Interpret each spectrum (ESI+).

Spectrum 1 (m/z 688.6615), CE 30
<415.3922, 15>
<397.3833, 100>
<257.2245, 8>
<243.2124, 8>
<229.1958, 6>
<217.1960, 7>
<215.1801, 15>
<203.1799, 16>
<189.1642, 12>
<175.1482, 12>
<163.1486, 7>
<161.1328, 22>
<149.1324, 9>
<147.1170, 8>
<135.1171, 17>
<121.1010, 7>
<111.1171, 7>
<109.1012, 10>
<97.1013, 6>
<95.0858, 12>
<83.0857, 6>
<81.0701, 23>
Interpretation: Ranked ion formulas (unconfirmed): C45H86NO3+, score 0.77. Assuming C45H86NO3+: peaks explained: 229.1958 C17H25+, 217.1960 C16H25+, 215.1801 C16H23+, 203.1799 C15H23+, 189.1642 C14H21+, 175.1482 C13H19+, 163.1486 C12H19+, 161.1328 C12H17+, 149.1324 C11H17+, 147.1170 C11H15+, 135.1171 C10H15+, 111.1171 C8H15+, 109.1012 C8H13+, 97.1013 C7H13+, 95.0858 C7H11+, 83.0857 C6H11+, 81.0701 C6H9+. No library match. tR 9.1 min.

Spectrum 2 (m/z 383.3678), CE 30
<383.3680, 100> "C28H47+ (precursor)"
<301.2898, 4> "C22H37+ loss of C6H10"
<257.2275, 7> "C19H29+"
<243.2118, 7> "C18H27+"
<215.1800, 7> "C16H23+"
<203.1798, 6> "C15H23+"
<189.1641, 6> "C14H21+"
<175.1485, 10> "C13H19+"
<163.1484, 5> "C12H19+"
<161.1327, 22> "C12H17+"
<149.1326, 9> "C11H17+"
<147.1171, 26> "C11H15+"
<135.1170, 17> "C10H15+"
<133.1013, 6> "C10H13+"
<123.1171, 6> "C9H15+"
<121.1014, 6>
<109.1014, 14> "C8H13+"
<107.0858, 5> "C8H11+"
<97.1014, 7> "C7H13+"
<95.0858, 13> "C7H11+"
<83.0858, 4> "C6H11+"
<81.0701, 12> "C6H9+"
Interpretation: The ion is C28H47+. Likely class: Steroids and steroid derivatives. tR 8.1 min.
Candidates, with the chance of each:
Campesterol, CC(C)C(C)CCC(C)C1CCC2C3CC=C4CC(O)CCC4(C)C3CCC12C as [M+H-H2O]+ (30%)
6alpha-hydroxycampestanol, CC(C)C(C)CCC(C)C1CCC2C3CC(O)C4CC(O)CCC4(C)C3CCC12C as [M+H-2H2O]+ (4%)
other (66%)

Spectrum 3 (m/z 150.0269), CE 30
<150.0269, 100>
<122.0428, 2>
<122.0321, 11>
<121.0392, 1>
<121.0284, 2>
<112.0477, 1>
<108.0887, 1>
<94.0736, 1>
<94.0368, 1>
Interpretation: The ion is C8H5O3+. What was isolated is the M+1 isotope of that ion. tR 9.2 min.

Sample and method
Organism: Arabidopsis thaliana
Mass spectrometer: Thermo Q Exactive HF hybrid Orbitrap
Run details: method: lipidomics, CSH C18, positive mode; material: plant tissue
Study: Arabidopsis Nit1 knockout metabolomics
Repository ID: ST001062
